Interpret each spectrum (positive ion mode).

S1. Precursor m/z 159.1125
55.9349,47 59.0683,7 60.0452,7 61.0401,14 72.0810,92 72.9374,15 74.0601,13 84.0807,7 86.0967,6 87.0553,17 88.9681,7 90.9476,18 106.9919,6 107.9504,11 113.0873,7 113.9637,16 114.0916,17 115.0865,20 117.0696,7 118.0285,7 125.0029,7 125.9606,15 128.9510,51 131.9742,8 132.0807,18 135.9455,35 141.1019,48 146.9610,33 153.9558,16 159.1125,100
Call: Ion C7H15N2O2+, likely [M+H]+ of C7H14N2O2; structure open. It comes off at 117 s.

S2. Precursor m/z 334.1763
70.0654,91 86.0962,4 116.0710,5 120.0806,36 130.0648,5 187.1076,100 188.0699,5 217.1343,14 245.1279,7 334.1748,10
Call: [M+H]+ of C17H23N3O4; a weak lead is Phe-Pro-Ala, CC(NC(=O)C1CCCN1C(=O)C(N)Cc1ccccc1)C(=O)O or something close to it. Class: Polypeptides. Estimated probability 0.53. It comes off at 117 s.
Peak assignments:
- 70.0654: C4H8N+
- 86.0962: C5H12N+
- 116.0710: C5H10NO2+
- 120.0806: C8H10N+
- 130.0648: C9H8N+
- 187.1076: C8H15N2O3+
- 188.0699: C11H10NO2+
- 217.1343: C13H17N2O+
- 245.1279: C14H17N2O2+ (C3H7NO2 lost)
- 334.1748: C17H24N3O4+ precursor
Candidates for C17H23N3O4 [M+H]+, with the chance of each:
- Phe-Pro-Ala, CC(NC(=O)C1CCCN1C(=O)C(N)Cc1ccccc1)C(=O)O: 0.45
- not listed: 0.55

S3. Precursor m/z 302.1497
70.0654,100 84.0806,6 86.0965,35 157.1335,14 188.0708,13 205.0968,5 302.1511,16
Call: Likely prolyltryptophan, O=C(O)C(Cc1c[nH]c2ccccc12)NC(=O)C1CCCN1 or a close isomer (C16H19N3O3, [M+H]+). Estimated probability 0.74. It comes off at 119 s.
Peak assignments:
- 70.0654: C4H8N+
- 84.0806: C5H10N+
- 86.0965: C5H12N+
- 188.0708: C11H10NO2+
- 205.0968: C11H13N2O2+ (C5H7NO lost)
- 302.1511: C16H20N3O3+ precursor
Candidates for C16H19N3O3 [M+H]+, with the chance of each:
- prolyltryptophan, O=C(O)C(Cc1c[nH]c2ccccc12)NC(=O)C1CCCN1: 0.74
- not listed: 0.26

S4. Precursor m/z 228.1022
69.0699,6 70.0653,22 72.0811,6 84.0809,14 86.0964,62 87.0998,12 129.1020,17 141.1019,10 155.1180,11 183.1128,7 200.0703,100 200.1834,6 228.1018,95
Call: Best ion formula, uncertain: C14H14NO2+. Estimated probability 0.65. It comes off at 119 s.
Peak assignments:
- 69.0699: C5H9+
- 70.0653: C4H8N+
- 200.0703: C12H10NO2+ (C2H4 lost)
- 228.1018: C14H14NO2+ precursor

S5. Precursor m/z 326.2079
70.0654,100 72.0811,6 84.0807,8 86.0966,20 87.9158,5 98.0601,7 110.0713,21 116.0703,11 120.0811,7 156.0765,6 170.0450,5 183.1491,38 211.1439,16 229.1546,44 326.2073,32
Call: [M+H]+ of C16H27N3O4; a weak lead is Pro-Ile-Pro, CCC(C)C(NC(=O)C1CCCN1)C(=O)N1CCCC1C(=O)O or something close to it. Estimated probability 0.50. It comes off at 122 s.
Peak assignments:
- 70.0654: C4H8N+
- 72.0811: C4H10N+
- 84.0807: C5H10N+
- 86.0966: C5H12N+
- 98.0601: C5H8NO+
- 110.0713: C5H8N3+
- 116.0703: C5H10NO2+
- 120.0811: C8H10N+
- 156.0765: C6H10N3O2+
- 170.0450: C7H8NO4+
- 183.1491: C10H19N2O+
- 211.1439: C11H19N2O2+
- 229.1546: C11H21N2O3+ (C5H7NO lost)
- 326.2073: C16H28N3O4+ precursor
Candidates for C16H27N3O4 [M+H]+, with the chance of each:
- Pro-Ile-Pro, CCC(C)C(NC(=O)C1CCCN1)C(=O)N1CCCC1C(=O)O: 0.39
- Pro-Leu-Pro, CC(C)CC(NC(=O)C1CCCN1)C(=O)N1CCCC1C(=O)O: 0.07
- Ile-Pro-Pro, CCC(C)C(N)C(=O)N1CCCC1C(=O)N1CCCC1C(=O)O: 0.04
- not listed: 0.50

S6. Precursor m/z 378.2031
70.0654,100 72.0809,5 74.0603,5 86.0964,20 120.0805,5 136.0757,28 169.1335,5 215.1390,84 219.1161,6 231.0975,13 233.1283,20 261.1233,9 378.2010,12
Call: [M+H]+ of C19H27N3O5; a weak lead is Tyr-Pro-Val, CC(C)C(NC(=O)C1CCCN1C(=O)C(N)Cc1ccc(O)cc1)C(=O)O or something close to it. Class: Carboxylic acids and derivatives. Estimated probability 0.69. It comes off at 127 s.
Peak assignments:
- 70.0654: C4H8N+
- 72.0809: C4H10N+
- 74.0603: C3H8NO+
- 86.0964: C5H12N+
- 120.0805: C8H10N+
- 136.0757: C8H10NO+
- 169.1335: C9H17N2O+
- 215.1390: C10H19N2O3+
- 219.1161: C17H15+
- 231.0975: C9H15N2O5+
- 233.1283: C13H17N2O2+
- 261.1233: C14H17N2O3+
- 378.2010: C19H28N3O5+ precursor
Candidates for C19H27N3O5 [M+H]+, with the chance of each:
- Tyr-Pro-Val, CC(C)C(NC(=O)C1CCCN1C(=O)C(N)Cc1ccc(O)cc1)C(=O)O: 0.69
- not listed: 0.31

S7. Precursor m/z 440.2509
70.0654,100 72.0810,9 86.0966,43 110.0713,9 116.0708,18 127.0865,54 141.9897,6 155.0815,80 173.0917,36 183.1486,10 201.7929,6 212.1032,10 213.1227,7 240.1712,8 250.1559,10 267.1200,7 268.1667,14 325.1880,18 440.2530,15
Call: [M+H]+ of C20H33N5O6; a weak lead is CC(C)CC(NC(=O)C1CCCN1C(=O)CN)C(=O)NCC(=O)N1CCCC1C(=O)O or something close to it. Class: Polypeptides. Estimated probability 0.53. It comes off at 128 s.
Peak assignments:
- 70.0654: C4H8N+
- 72.0810: C4H10N+
- 86.0966: C5H12N+
- 110.0713: C5H8N3+
- 116.0708: C5H10NO2+
- 127.0865: C6H11N2O+
- 155.0815: C7H11N2O2+
- 173.0917: C7H13N2O3+
- 183.1486: C10H19N2O+
- 212.1032: C9H14N3O3+
- 213.1227: C10H17N2O3+
- 240.1712: C12H22N3O2+
- 250.1559: C13H20N3O2+
- 268.1667: C15H24O4+•
- 440.2530: C20H34N5O6+ precursor
Candidates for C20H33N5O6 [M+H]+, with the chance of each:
- CC(C)CC(NC(=O)C1CCCN1C(=O)CN)C(=O)NCC(=O)N1CCCC1C(=O)O: 0.53
- CCC(C)C(NC(=O)C1CCCN1C(=O)CN)C(=O)NCC(=O)N1CCCC1C(=O)O: 0.14
- not listed: 0.33

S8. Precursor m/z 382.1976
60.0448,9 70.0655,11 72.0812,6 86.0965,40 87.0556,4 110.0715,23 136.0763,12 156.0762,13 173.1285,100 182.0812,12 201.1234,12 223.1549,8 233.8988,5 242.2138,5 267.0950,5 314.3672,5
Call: Ion C18H28N3O6+, likely [M+H]+ of C18H27N3O6; structure open. Estimated probability 0.97. It comes off at 128 s.
Peak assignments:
- 60.0448: C2H6NO+
- 70.0655: C4H8N+
- 72.0812: C4H10N+
- 86.0965: C5H12N+
- 87.0556: C3H7N2O+
- 110.0715: C5H8N3+
- 136.0763: C8H10NO+
- 156.0762: C6H10N3O2+
- 173.1285: C8H17N2O2+
- 182.0812: C9H12NO3+
- 201.1234: C9H17N2O3+
- 223.1549: C10H23O5+
Candidates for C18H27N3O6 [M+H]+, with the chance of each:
- Ser-Leu-Tyr, CC(C)CC(NC(=O)C(N)CO)C(=O)NC(Cc1ccc(O)cc1)C(=O)O: 0.30
- Ser-Ile-Tyr, CCC(C)C(NC(=O)C(N)CO)C(=O)NC(Cc1ccc(O)cc1)C(=O)O: 0.12
- not listed: 0.58

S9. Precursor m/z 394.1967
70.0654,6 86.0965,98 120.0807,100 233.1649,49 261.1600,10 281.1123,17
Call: [M+H]+ of C19H27N3O6; a weak lead is Ile-Phe-Asp, CCC(C)C(N)C(=O)NC(Cc1ccccc1)C(=O)NC(CC(=O)O)C(=O)O or something close to it. Estimated probability 0.52. It comes off at 130 s.
Peak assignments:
- 70.0654: C4H8N+
- 86.0965: C5H12N+
- 120.0807: C8H10N+
- 233.1649: C14H21N2O+
- 261.1600: C15H21N2O2+
- 281.1123: C13H17N2O5+
Candidates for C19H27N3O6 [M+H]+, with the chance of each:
- Ile-Phe-Asp, CCC(C)C(N)C(=O)NC(Cc1ccccc1)C(=O)NC(CC(=O)O)C(=O)O: 0.52
- Leu-Phe-Asp, CC(C)CC(N)C(=O)NC(Cc1ccccc1)C(=O)NC(CC(=O)O)C(=O)O: 0.09
- not listed: 0.39

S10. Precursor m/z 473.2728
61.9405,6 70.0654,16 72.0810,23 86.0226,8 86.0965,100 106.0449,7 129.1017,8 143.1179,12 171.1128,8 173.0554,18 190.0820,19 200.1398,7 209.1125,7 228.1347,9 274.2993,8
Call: Best ion formula, uncertain: C20H37N6O7+. Estimated probability 0.66. It comes off at 130 s.
Peak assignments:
- 70.0654: C4H8N+
- 72.0810: C4H10N+
- 86.0965: C5H12N+
- 129.1017: C6H13N2O+
- 143.1179: C7H15N2O+
- 171.1128: C8H15N2O2+
- 173.0554: C6H9N2O4+
- 190.0820: C6H12N3O4+
- 200.1398: C9H18N3O2+
- 209.1125: C7H17N2O5+
- 228.1347: C10H18N3O3+

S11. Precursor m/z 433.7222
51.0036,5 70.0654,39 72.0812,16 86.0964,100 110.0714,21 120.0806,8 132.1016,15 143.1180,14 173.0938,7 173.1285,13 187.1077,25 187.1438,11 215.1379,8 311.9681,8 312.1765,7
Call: Low-mass fragments fit 173.1285 C8H17N2O2+, 143.1180 C7H15N2O+, 132.1016 C6H14NO2+, 120.0806 C8H10N+, 110.0714 C5H8N3+, 86.0964 C5H12N+, 72.0812 C4H10N+, 70.0654 C4H8N+. Often a marker: 110.0714 (histidine immonium), 86.0964 (leucine or isoleucine immonium), 70.0654 (proline immonium); isomers are possible. It comes off at 133 s.

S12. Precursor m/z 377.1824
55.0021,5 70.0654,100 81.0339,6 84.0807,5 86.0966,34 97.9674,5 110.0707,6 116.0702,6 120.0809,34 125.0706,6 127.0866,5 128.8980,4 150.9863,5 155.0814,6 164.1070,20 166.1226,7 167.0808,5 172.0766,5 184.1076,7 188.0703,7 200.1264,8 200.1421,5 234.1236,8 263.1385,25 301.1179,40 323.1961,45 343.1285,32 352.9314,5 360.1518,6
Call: Ion C18H25N4O5+, likely [M+H]+ of C18H24N4O5; structure open. Class: Polypeptides. A better scan would help confirm this. Estimated probability 0.83. It comes off at 134 s.
Peak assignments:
- 70.0654: C4H8N+
- 81.0339: C5H5O+
- 84.0807: C5H10N+
- 86.0966: C5H12N+
- 110.0707: C5H8N3+
- 116.0702: C5H10NO2+
- 120.0809: C8H10N+
- 125.0706: C6H9N2O+
- 127.0866: C6H11N2O+
- 155.0814: C7H11N2O2+
- 164.1070: C10H14NO+
- 166.1226: C10H16NO+
- 167.0808: C8H11N2O2+
- 172.0766: C11H10NO+
- 184.1076: C8H14N3O2+
- 188.0703: C11H10NO2+
- 234.1236: C12H16N3O2+
- 263.1385: C14H19N2O3+
- 301.1179: C16H17N2O4+ (C2H8N2O lost)
Candidates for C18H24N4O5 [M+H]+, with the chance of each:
- NCC(=O)N1CCCC1C(=O)NC(Cc1ccccc1)C(=O)NCC(=O)O (in silico): 0.16
- not listed: 0.84

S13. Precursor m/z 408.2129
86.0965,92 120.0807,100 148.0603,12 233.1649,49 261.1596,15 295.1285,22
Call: Ion C20H30N3O6+, likely [M+H]+ of C20H29N3O6; structure open. Estimated probability 1.00. It comes off at 135 s.
Peak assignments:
- 86.0965: C5H12N+
- 120.0807: C8H10N+
- 148.0603: C5H10NO4+
- 233.1649: C14H21N2O+
- 261.1596: C15H21N2O2+
- 295.1285: C14H19N2O5+
Candidates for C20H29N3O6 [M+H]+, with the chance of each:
- Leu-Phe-Glu, CC(C)CC(N)C(=O)NC(Cc1ccccc1)C(=O)NC(CCC(=O)O)C(=O)O: 0.28
- Ile-Phe-Glu, CCC(C)C(N)C(=O)NC(Cc1ccccc1)C(=O)NC(CCC(=O)O)C(=O)O: 0.17
- not listed: 0.55

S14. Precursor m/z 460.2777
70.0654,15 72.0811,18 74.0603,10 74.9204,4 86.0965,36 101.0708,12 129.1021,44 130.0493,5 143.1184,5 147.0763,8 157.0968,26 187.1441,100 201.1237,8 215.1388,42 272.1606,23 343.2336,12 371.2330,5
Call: Ion C20H38N5O7+, likely [M+H]+ of C20H37N5O7; structure open. Estimated probability 0.89. It comes off at 137 s.
Peak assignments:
- 70.0654: C4H8N+
- 72.0811: C4H10N+
- 74.0603: C3H8NO+
- 86.0965: C5H12N+
- 101.0708: C4H9N2O+
- 129.1021: C6H13N2O+
- 130.0493: C5H8NO3+
- 143.1184: C7H15N2O+
- 147.0763: C5H11N2O3+
- 157.0968: C7H13N2O2+
- 187.1441: C9H19N2O2+
- 201.1237: C9H17N2O3+
- 215.1388: C10H19N2O3+
- 272.1606: C12H22N3O4+
- 343.2336: C16H31N4O4+

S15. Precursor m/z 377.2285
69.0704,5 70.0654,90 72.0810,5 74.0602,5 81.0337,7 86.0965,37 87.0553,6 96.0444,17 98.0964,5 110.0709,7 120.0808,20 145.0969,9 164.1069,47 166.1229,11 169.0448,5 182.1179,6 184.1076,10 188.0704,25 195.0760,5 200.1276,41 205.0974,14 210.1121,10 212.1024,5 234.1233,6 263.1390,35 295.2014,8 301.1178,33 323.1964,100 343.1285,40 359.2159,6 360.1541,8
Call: Ion C17H33N2O7+, likely [M+H]+ of C17H32N2O7; structure open. A better scan would help confirm this. Estimated probability 0.81. It comes off at 138 s.
Peak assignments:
- 69.0704: C5H9+
- 70.0654: C4H8N+
- 72.0810: C4H10N+
- 74.0602: C3H8NO+
- 81.0337: C5H5O+
- 86.0965: C5H12N+
- 87.0553: C3H7N2O+
- 96.0444: C5H6NO+
- 98.0964: C6H12N+
- 120.0808: C8H10N+
- 145.0969: C6H13N2O2+
- 164.1069: C10H14NO+
- 166.1229: C10H16NO+
- 169.0448: C3H9N2O6+
- 182.1179: C10H16NO2+
- 188.0704: C11H10NO2+
- 195.0760: C9H11N2O3+
- 200.1276: C10H18NO3+
- 205.0974: C11H13N2O2+
- 263.1390: C14H19N2O3+
- 295.2014: C16H27N2O3+ (CH6O4 lost)
- 323.1964: C17H27N2O4+ (3 H2O lost)

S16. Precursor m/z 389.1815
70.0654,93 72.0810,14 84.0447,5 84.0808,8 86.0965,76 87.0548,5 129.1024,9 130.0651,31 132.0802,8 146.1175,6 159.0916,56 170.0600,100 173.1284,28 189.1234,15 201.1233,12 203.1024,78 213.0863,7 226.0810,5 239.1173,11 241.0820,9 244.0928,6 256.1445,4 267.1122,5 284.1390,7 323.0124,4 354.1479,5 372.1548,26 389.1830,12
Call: Likely NC(Cc1c[nH]c2ccccc12)C(=O)N1CCCC1C(=O)NC(CO)C(=O)O or a close isomer (C19H24N4O5, [M+H]+). Estimated probability 0.82. It comes off at 138 s.
Peak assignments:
- 70.0654: C4H8N+
- 72.0810: C4H10N+
- 84.0447: C4H6NO+
- 84.0808: C5H10N+
- 86.0965: C5H12N+
- 87.0548: C3H7N2O+
- 129.1024: C6H13N2O+
- 130.0651: C9H8N+
- 132.0802: C9H10N+
- 146.1175: C7H16NO2+
- 159.0916: C10H11N2+
- 170.0600: C11H8NO+
- 173.1284: C8H17N2O2+
- 189.1234: C8H17N2O3+
- 201.1233: C9H17N2O3+
- 203.1024: C8H15N2O4+
- 213.0863: C9H13N2O4+
- 239.1173: C15H15N2O+
- 241.0820: C10H13N2O5+
- 244.0928: C9H14N3O5+
- 256.1445: C15H18N3O+
- 267.1122: C16H15N2O2+
- 284.1390: C16H18N3O2+
- 372.1548: C19H22N3O5+ (NH3 lost)
- 389.1830: C19H25N4O5+ precursor
Candidates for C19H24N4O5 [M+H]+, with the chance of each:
- NC(Cc1c[nH]c2ccccc12)C(=O)N1CCCC1C(=O)NC(CO)C(=O)O: 0.82
- not listed: 0.18

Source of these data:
Source given for the study: environmental samples
Acquired on: Q Exactive
Method: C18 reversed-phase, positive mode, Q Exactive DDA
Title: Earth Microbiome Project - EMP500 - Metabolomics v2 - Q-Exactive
